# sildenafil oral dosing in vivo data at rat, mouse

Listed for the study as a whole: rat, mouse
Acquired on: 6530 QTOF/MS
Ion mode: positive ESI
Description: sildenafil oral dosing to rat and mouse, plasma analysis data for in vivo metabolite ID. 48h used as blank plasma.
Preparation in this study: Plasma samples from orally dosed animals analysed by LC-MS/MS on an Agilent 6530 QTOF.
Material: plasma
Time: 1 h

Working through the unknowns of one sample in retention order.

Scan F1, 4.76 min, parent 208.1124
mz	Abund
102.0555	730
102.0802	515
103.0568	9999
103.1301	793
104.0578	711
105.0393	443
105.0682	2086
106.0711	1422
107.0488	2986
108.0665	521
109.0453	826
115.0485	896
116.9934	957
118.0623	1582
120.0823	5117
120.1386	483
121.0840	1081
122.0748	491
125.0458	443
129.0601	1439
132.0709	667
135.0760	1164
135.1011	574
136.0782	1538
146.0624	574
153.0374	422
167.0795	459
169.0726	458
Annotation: By mass alone: 135.1011 C6H15O3+, 102.0555 C4H8NO2+.

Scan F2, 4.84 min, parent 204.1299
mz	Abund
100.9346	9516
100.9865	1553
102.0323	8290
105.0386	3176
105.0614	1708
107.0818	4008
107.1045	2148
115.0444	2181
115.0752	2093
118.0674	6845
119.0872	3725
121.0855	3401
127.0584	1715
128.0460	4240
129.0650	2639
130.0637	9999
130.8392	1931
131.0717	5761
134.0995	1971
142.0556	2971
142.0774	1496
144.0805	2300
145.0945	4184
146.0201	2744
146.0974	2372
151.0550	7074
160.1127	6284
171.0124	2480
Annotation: By mass alone: 121.0855 C5H13O3+.

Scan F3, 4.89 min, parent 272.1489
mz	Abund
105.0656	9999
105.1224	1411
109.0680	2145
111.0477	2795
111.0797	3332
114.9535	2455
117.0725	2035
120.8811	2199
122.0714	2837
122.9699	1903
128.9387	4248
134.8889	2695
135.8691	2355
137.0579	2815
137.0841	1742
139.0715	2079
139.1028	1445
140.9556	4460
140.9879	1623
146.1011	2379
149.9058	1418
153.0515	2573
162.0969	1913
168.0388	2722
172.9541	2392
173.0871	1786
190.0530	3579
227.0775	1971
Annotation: By mass alone: 122.0714 C6H8N3+, 105.0656 C3H9N2O2+.
